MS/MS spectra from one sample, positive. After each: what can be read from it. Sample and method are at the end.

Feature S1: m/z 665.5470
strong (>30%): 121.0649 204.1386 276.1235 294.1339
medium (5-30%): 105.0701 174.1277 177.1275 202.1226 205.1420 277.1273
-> Fragments with one fitting formula: 174.1277 C12H16N+, 121.0649 C8H9O+, 105.0701 C8H9+. Candidate ion formulas, none certain: C39H73N2O6+ (88% of fragment height). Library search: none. Elutes at 6.7 min.

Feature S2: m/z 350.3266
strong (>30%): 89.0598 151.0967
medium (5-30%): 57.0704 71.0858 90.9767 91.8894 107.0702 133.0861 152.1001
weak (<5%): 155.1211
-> Tentatively 2-[2-(2-tridecoxyethoxy)ethoxy]ethanol, CCCCCCCCCCCCCOCCOCCOCCO or a related isomer (C19H40O4, [M+NH4]+). Class: Organooxygen compounds. (p = 0.50). Elutes at 6.4 min.
Assigned peaks: 151.0967 C6H15O4+; 107.0702 C4H11O3+; 71.0858 C5H11+; 57.0704 C4H9+
Structure candidates for C19H40O4 [M+NH4]+, most likely first: 2-[2-(2-tridecoxyethoxy)ethoxy]ethanol, CCCCCCCCCCCCCOCCOCCOCCO: 0.50; 2-[2-(2-tridecan-2-yloxyethoxy)ethoxy]ethanol, CCCCCCCCCCCC(C)OCCOCCOCCO: 0.09; other: 0.41

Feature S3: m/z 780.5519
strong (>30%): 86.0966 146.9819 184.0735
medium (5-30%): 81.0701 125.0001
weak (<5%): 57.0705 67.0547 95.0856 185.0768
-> A weak lead: PC 36:5, C44H78NO8P, [M+H]+. (p = 0.68). Elutes at 7.0 min.
Assigned peaks: 184.0735 C5H15NO4P+; 125.0001 C2H6O4P+; 86.0966 C5H12N+; 81.0701 C6H9+; 67.0547 C5H7+

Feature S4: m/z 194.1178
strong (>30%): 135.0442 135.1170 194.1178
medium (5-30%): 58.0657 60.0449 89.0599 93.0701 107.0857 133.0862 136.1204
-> Tentative composition C11H16NO2+. (p = 0.80). Elutes at 6.5 min.
Assigned peaks: 194.1178 precursor; 135.1170 C10H15+ (CHNO2 lost); 135.0442 C8H7O2+ (C3H9N lost); 107.0857 C8H11+ (C3H5NO2 lost); 93.0701 C7H9+; 60.0449 C2H6NO+; 58.0657 C3H8N+
Structure candidates, most likely first: (3-carboxyphenyl)methyl-trimethylazanium, C[N+](C)(C)Cc1cccc(C(=O)O)c1 as [M]+: 0.30; (4-carboxyphenyl)methyl-trimethylazanium, C[N+](C)(C)Cc1ccc(C(=O)O)cc1 as [M]+: 0.17; 1,3-Benzodioxolylbutanamine, CCC(N)Cc1ccc2c(c1)OCO2 as [M+H]+: 0.07; other: 0.46

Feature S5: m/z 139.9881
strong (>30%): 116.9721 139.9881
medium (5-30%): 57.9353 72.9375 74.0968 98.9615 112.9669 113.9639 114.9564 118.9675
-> Reads as inorganic or metal-containing ion. (p = 0.80). Elutes at 6.4 min.

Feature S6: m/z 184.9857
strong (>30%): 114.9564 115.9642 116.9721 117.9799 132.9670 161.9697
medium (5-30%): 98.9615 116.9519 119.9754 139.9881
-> Reads as inorganic or metal-containing ion. (p = 0.80). Elutes at 6.6 min.

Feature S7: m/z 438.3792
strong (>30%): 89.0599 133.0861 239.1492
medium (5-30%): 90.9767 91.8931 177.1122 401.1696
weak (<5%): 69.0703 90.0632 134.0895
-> C23H52NO6+; most likely C23H48O6 as [M+NH4]+. No structure assigned. Class: Organooxygen compounds. (p = 0.89). Elutes at 6.7 min.
Assigned peaks: 239.1492 C10H23O6+; 69.0703 C5H9+
Structure candidates for C23H48O6 [M+NH4]+, most likely first: 2-[2-[2-[2-(2-tridecoxyethoxy)ethoxy]ethoxy]ethoxy]ethanol, CCCCCCCCCCCCCOCCOCCOCCOCCOCCO: 0.13; CCCCCCCCCCCC(C)OCCOCCOCCOCCOCCO (in silico): 0.08; CCCCCCCC(CCCCC)OCCOCCOCCOCCOCCO: 0.03; other: 0.76

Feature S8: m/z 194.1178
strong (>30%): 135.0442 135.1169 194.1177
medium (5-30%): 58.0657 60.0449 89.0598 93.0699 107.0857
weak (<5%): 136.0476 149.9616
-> Tentative composition C11H16NO2+. (p = 0.80). Elutes at 6.3 min.
Assigned peaks: 194.1177 precursor; 135.1169 C10H15+ (CHNO2 lost); 135.0442 C8H7O2+ (C3H9N lost); 107.0857 C8H11+ (C3H5NO2 lost); 93.0699 C7H9+; 60.0449 C2H6NO+; 58.0657 C3H8N+
Structure candidates, most likely first: (3-carboxyphenyl)methyl-trimethylazanium, C[N+](C)(C)Cc1cccc(C(=O)O)c1 as [M]+: 0.30; (4-carboxyphenyl)methyl-trimethylazanium, C[N+](C)(C)Cc1ccc(C(=O)O)cc1 as [M]+: 0.17; 1,3-Benzodioxolylbutanamine, CCC(N)Cc1ccc2c(c1)OCO2 as [M+H]+: 0.07; other: 0.46

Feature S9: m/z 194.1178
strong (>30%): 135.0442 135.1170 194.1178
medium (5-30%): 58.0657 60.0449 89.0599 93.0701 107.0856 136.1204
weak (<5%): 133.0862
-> Tentative composition C11H16NO2+. (p = 0.80). Elutes at 6.7 min.
Assigned peaks: 194.1178 precursor; 135.1170 C10H15+ (CHNO2 lost); 135.0442 C8H7O2+ (C3H9N lost); 107.0856 C8H11+ (C3H5NO2 lost); 93.0701 C7H9+; 60.0449 C2H6NO+; 58.0657 C3H8N+
Structure candidates, most likely first: (3-carboxyphenyl)methyl-trimethylazanium, C[N+](C)(C)Cc1cccc(C(=O)O)c1 as [M]+: 0.30; (4-carboxyphenyl)methyl-trimethylazanium, C[N+](C)(C)Cc1ccc(C(=O)O)cc1 as [M]+: 0.17; 1,3-Benzodioxolylbutanamine, CCC(N)Cc1ccc2c(c1)OCO2 as [M+H]+: 0.07; other: 0.46

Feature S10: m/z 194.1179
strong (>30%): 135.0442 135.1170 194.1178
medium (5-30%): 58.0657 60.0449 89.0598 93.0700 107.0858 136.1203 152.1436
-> Tentative composition C11H16NO2+. (p = 0.80). Elutes at 6.9 min.
Assigned peaks: 194.1178 precursor; 135.1170 C10H15+ (CHNO2 lost); 135.0442 C8H7O2+ (C3H9N lost); 107.0858 C8H11+ (C3H5NO2 lost); 93.0700 C7H9+; 60.0449 C2H6NO+; 58.0657 C3H8N+
Structure candidates, most likely first: (3-carboxyphenyl)methyl-trimethylazanium, C[N+](C)(C)Cc1cccc(C(=O)O)c1 as [M]+: 0.30; (4-carboxyphenyl)methyl-trimethylazanium, C[N+](C)(C)Cc1ccc(C(=O)O)cc1 as [M]+: 0.17; 1,3-Benzodioxolylbutanamine, CCC(N)Cc1ccc2c(c1)OCO2 as [M+H]+: 0.07; other: 0.46

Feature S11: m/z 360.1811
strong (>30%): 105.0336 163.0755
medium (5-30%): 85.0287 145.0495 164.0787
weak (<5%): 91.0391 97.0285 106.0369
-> Tentatively Di(propylene glycol) dibenzoate, CC(COCC(C)OC(=O)c1ccccc1)OC(=O)c1ccccc1 (C20H22O5, [M+NH4]+). Class: Benzene and substituted derivatives. (p = 0.61). Elutes at 6.2 min.
Assigned peaks: 163.0755 C10H11O2+; 145.0495 C6H9O4+; 105.0336 C7H5O+; 85.0287 C4H5O2+
Structure candidates for C20H22O5 [M+NH4]+, most likely first: Di(propylene glycol) dibenzoate, CC(COCC(C)OC(=O)c1ccccc1)OC(=O)c1ccccc1: 0.61; 2-(2-benzoyloxypropoxy)propyl benzoate, CC(COC(=O)c1ccccc1)OCC(C)OC(=O)c1ccccc1: 0.14; 2-(1-benzoyloxypropan-2-yloxy)propyl benzoate, CC(COC(=O)c1ccccc1)OC(C)COC(=O)c1ccccc1: 0.06; 3-(3-benzoyloxypropoxy)propyl benzoate, O=C(OCCCOCCCOC(=O)c1ccccc1)c1ccccc1: 0.04; other: 0.15

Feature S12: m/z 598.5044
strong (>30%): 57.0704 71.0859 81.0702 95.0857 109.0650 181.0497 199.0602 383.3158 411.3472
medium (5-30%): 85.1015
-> Tentative composition C35H68NO6+. (p = 0.59). Elutes at 6.9 min.
Assigned peaks: 411.3472 C25H47O4+; 383.3158 C23H43O4+; 199.0602 C9H11O5+; 181.0497 C9H9O4+; 109.0650 C7H9O+; 95.0857 C7H11+; 85.1015 C6H13+; 81.0702 C6H9+; 71.0859 C5H11+; 57.0704 C4H9+

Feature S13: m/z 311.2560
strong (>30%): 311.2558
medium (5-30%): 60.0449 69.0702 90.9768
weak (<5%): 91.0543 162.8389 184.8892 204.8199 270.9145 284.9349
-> The ion is C17H36NaO3+. Another ion of the same compound would help confirm this. Elutes at 6.2 min.

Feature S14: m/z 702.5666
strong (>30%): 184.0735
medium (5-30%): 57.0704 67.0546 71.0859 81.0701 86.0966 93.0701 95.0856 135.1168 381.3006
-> Fragments with one fitting formula: 135.1168 C10H15+, 95.0856 C7H11+, 93.0701 C7H9+, 86.0966 C5H12N+, 81.0701 C6H9+, 71.0859 C5H11+, 67.0546 C5H7+, 57.0704 C4H9+. No confident formula. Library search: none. Elutes at 7.0 min.

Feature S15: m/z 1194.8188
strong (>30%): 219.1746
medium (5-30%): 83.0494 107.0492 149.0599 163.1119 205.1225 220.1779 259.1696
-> Tentatively Antioxidant 1010, CC(C)(C)c1cc(CCC(=O)OCC(COC(=O)CCc2cc(C(C)(C)C)c(O)c(C(C)(C)C)c2)(COC(=O)CCc2cc(C(C)(C)C)c(O)c(C(C)(C)C)c2)COC(=O)CCc2cc(C(C)(C)C)c(O)c(C(C)(C)C)c2)cc(C(C)(C)C)c1O (C73H108O12, [M+NH4]+). (p = 0.56). Elutes at 6.5 min.
Assigned peaks: 259.1696 C17H23O2+; 219.1746 C15H23O+; 205.1225 C13H17O2+; 163.1119 C11H15O+; 149.0599 C9H9O2+; 107.0492 C7H7O+; 83.0494 C5H7O+
Structure candidates for C73H108O12 [M+NH4]+, most likely first: Antioxidant 1010, CC(C)(C)c1cc(CCC(=O)OCC(COC(=O)CCc2cc(C(C)(C)C)c(O)c(C(C)(C)C)c2)(COC(=O)CCc2cc(C(C)(C)C)c(O)c(C(C)(C)C)c2)COC(=O)CCc2cc(C(C)(C)C)c(O)c(C(C)(C)C)c2)cc(C(C)(C)C)c1O: 0.56; other: 0.44

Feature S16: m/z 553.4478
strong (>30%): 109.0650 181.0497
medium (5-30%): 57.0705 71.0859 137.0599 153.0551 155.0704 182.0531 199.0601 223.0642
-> Tentative composition C33H61O6+. (p = 0.73). Elutes at 6.8 min.
Assigned peaks: 199.0601 C9H11O5+; 181.0497 C9H9O4+; 155.0704 C8H11O3+; 153.0551 C8H9O3+; 137.0599 C8H9O2+; 109.0650 C7H9O+; 71.0859 C5H11+; 57.0705 C4H9+

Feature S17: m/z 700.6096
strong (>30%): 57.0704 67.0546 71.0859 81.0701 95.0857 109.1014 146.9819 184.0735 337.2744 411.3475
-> Fragments with one fitting formula: 109.1014 C8H13+, 95.0857 C7H11+, 81.0701 C6H9+, 71.0859 C5H11+, 67.0546 C5H7+, 57.0704 C4H9+. No confident formula. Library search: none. Elutes at 6.9 min.

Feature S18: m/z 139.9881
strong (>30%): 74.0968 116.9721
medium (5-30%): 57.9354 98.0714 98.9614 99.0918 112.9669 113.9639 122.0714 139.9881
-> Reads as inorganic or metal-containing ion. This scan alone may not settle the call. (p = 0.78). Elutes at 6.8 min.

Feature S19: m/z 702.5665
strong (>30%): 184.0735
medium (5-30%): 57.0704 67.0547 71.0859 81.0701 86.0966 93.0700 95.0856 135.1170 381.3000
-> Fragments with one fitting formula: 135.1170 C10H15+, 95.0856 C7H11+, 93.0700 C7H9+, 86.0966 C5H12N+, 81.0701 C6H9+, 71.0859 C5H11+, 67.0547 C5H7+, 57.0704 C4H9+. No confident formula. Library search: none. Elutes at 6.8 min.

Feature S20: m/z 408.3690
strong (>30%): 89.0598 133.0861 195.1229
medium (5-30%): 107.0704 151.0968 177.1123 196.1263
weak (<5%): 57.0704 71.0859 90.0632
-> Tentatively 2-[2-[2-(2-tetradecoxyethoxy)ethoxy]ethoxy]ethanol, CCCCCCCCCCCCCCOCCOCCOCCOCCO or a related isomer (C22H46O5, [M+NH4]+). Class: Organooxygen compounds. (p = 0.64). Elutes at 6.4 min.
Assigned peaks: 195.1229 C8H19O5+; 151.0968 C6H15O4+; 107.0704 C4H11O3+; 57.0704 C4H9+
Structure candidates for C22H46O5 [M+NH4]+, most likely first: 2-[2-[2-(2-tetradecoxyethoxy)ethoxy]ethoxy]ethanol, CCCCCCCCCCCCCCOCCOCCOCCOCCO: 0.64; other: 0.36

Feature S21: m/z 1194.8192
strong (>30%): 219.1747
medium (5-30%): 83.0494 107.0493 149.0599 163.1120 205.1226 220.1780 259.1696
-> Tentatively Antioxidant 1010, CC(C)(C)c1cc(CCC(=O)OCC(COC(=O)CCc2cc(C(C)(C)C)c(O)c(C(C)(C)C)c2)(COC(=O)CCc2cc(C(C)(C)C)c(O)c(C(C)(C)C)c2)COC(=O)CCc2cc(C(C)(C)C)c(O)c(C(C)(C)C)c2)cc(C(C)(C)C)c1O (C73H108O12, [M+NH4]+). (p = 0.56). Elutes at 6.6 min.
Assigned peaks: 259.1696 C17H23O2+; 219.1747 C15H23O+; 205.1226 C13H17O2+; 163.1120 C11H15O+; 149.0599 C9H9O2+; 107.0493 C7H7O+; 83.0494 C5H7O+
Structure candidates for C73H108O12 [M+NH4]+, most likely first: Antioxidant 1010, CC(C)(C)c1cc(CCC(=O)OCC(COC(=O)CCc2cc(C(C)(C)C)c(O)c(C(C)(C)C)c2)(COC(=O)CCc2cc(C(C)(C)C)c(O)c(C(C)(C)C)c2)COC(=O)CCc2cc(C(C)(C)C)c(O)c(C(C)(C)C)c2)cc(C(C)(C)C)c1O: 0.56; other: 0.44

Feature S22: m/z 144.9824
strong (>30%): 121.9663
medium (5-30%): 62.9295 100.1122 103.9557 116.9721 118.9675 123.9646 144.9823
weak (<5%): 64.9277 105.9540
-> Reads as inorganic or metal-containing ion. (p = 0.80). Elutes at 6.4 min.

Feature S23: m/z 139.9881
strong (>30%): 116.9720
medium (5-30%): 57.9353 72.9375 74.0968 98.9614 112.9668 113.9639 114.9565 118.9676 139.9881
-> Reads as inorganic or metal-containing ion. (p = 0.80). Elutes at 6.2 min.

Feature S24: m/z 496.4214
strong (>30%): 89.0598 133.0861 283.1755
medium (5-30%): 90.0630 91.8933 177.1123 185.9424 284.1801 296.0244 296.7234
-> C26H58NO7+; most likely C26H54O7 as [M+NH4]+. No structure assigned. (p = 0.89). Elutes at 6.5 min.
Assigned peaks: 283.1755 C12H27O7+
Structure candidates for C26H54O7 [M+NH4]+, most likely first: 3,6,9,12,15,18-Hexaoxadotriacontan-1-ol, CCCCCCCCCCCCCCOCCOCCOCCOCCOCCOCCO: 0.30; CCCCCCCCCCCCC(C)OCCOCCOCCOCCOCCOCCO (in silico): 0.07; other: 0.63

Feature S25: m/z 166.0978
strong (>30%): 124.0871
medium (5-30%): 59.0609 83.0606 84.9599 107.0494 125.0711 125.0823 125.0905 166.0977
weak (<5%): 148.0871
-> C8H12N3O+; most likely C8H11N3O as [M+H]+. No structure assigned. (p = 0.88). Elutes at 6.8 min.
Assigned peaks: 166.0977 precursor; 148.0871 C8H10N3+ (H2O lost); 125.0711 C6H9N2O+ (C2H3N lost); 124.0871 C6H10N3+ (C2H2O lost); 107.0494 C7H7O+ (CH5N3 lost); 83.0606 C4H7N2+ (C4H5NO lost); 59.0609 C2H7N2+
Structure candidates for C8H11N3O [M+H]+, most likely first: N-(2,5-dimethylpyrimidin-4-yl)acetamide, CC(=O)Nc1nc(C)ncc1C (in silico): 0.09; CC(=O)Nc1cnc(C)nc1C (in silico): 0.04; CC(=O)Nc1nc(C)cnc1C (in silico): 0.04; other: 0.83

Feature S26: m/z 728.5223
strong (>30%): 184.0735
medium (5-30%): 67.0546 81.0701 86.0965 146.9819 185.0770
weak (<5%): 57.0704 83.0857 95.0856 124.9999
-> Tentative composition C38H76NNaO8P+. Class: Glycerophospholipids. (p = 0.87). Elutes at 6.5 min.
Assigned peaks: 146.9819 C2H5NaO4P+; 95.0856 C7H11+; 86.0965 C5H12N+; 81.0701 C6H9+; 67.0546 C5H7+; 57.0704 C4H9+

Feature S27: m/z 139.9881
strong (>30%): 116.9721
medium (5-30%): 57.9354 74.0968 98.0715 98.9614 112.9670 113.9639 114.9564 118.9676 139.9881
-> Reads as inorganic or metal-containing ion. (p = 0.80). Elutes at 6.6 min.

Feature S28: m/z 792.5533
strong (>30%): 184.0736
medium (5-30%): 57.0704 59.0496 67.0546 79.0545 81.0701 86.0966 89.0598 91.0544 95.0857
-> Tentative composition C45H79NO8P+. Class: Glycerophospholipids. This scan alone may not settle the call. (p = 0.80). Elutes at 6.5 min.
Assigned peaks: 184.0736 C5H15NO4P+; 95.0857 C7H11+; 91.0544 C7H7+; 86.0966 C5H12N+; 81.0701 C6H9+; 79.0545 C6H7+; 67.0546 C5H7+; 59.0496 C3H7O+; 57.0704 C4H9+

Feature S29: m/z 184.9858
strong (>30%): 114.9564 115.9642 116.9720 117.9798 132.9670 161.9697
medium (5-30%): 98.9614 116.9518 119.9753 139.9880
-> Reads as inorganic or metal-containing ion. (p = 0.80). Elutes at 6.4 min.

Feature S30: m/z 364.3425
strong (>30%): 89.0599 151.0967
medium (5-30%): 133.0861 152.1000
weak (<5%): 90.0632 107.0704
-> Tentatively 2-[2-(2-tetradecoxyethoxy)ethoxy]ethanol, CCCCCCCCCCCCCCOCCOCCOCCO or a related isomer (C20H42O4, [M+NH4]+). Class: Organooxygen compounds. (p = 0.59). Elutes at 6.4 min.
Assigned peaks: 151.0967 C6H15O4+; 107.0704 C4H11O3+
Structure candidates for C20H42O4 [M+NH4]+, most likely first: 2-[2-(2-tetradecoxyethoxy)ethoxy]ethanol, CCCCCCCCCCCCCCOCCOCCOCCO: 0.59; other: 0.41

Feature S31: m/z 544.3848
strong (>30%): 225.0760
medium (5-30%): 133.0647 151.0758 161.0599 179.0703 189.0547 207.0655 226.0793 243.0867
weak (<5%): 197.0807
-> C29H54NO8+; most likely C29H50O8 as [M+NH4]+. No structure assigned. This scan alone may not settle the call. (p = 0.89). Elutes at 6.8 min.
Assigned peaks: 243.0867 C11H15O6+; 225.0760 C11H13O5+; 207.0655 C11H11O4+; 197.0807 C10H13O4+; 189.0547 C11H9O3+; 179.0703 C10H11O3+; 161.0599 C10H9O2+; 151.0758 C9H11O2+; 133.0647 C9H9O+

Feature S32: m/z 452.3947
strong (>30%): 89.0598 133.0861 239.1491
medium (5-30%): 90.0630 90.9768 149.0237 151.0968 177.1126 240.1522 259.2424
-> [M+NH4]+ of C24H50O6; probably CCCCCCCCCCCCCCOCCOCCOCCOCCOCCO or a near isomer. Class: Organooxygen compounds. (p = 0.73). Elutes at 6.6 min.
Assigned peaks: 239.1491 C10H23O6+; 151.0968 C6H15O4+
Structure candidates for C24H50O6 [M+NH4]+, most likely first: CCCCCCCCCCCCCCOCCOCCOCCOCCOCCO: 0.73; other: 0.27

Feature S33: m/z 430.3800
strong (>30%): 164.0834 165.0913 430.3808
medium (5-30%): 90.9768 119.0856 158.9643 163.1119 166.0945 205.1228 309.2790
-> Fragments with one fitting formula: 165.0913 C10H13O2+, 163.1119 C11H15O+, 119.0856 C9H11+. No confident formula. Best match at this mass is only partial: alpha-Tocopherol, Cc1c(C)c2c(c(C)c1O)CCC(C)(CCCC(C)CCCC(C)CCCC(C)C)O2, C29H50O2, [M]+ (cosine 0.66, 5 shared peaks). Elutes at 6.9 min.

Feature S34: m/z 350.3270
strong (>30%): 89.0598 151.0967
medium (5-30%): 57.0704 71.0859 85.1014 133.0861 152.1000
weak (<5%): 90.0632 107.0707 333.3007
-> Tentatively 2-[2-(2-tridecoxyethoxy)ethoxy]ethanol, CCCCCCCCCCCCCOCCOCCOCCO or a related isomer (C19H40O4, [M+NH4]+). Class: Organooxygen compounds. (p = 0.58). Elutes at 6.2 min.
Assigned peaks: 151.0967 C6H15O4+; 107.0707 C4H11O3+; 85.1014 C6H13+; 71.0859 C5H11+; 57.0704 C4H9+
Structure candidates for C19H40O4 [M+NH4]+, most likely first: 2-[2-(2-tridecoxyethoxy)ethoxy]ethanol, CCCCCCCCCCCCCOCCOCCOCCO: 0.58; 2-[2-[2-(11-methyldodecoxy)ethoxy]ethoxy]ethanol, CC(C)CCCCCCCCCCOCCOCCOCCO: 0.07; other: 0.35

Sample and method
Organism or sample type: Mus musculus
Acquired on: Q Exactive
Study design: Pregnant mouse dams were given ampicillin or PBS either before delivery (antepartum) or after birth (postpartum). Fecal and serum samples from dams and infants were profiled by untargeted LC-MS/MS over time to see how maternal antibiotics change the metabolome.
Run details: method: C18 positive mode DDA Q Exactive
Project: Maternal Infant Mouse Antibiotics
Keywords: antibiotics, milk
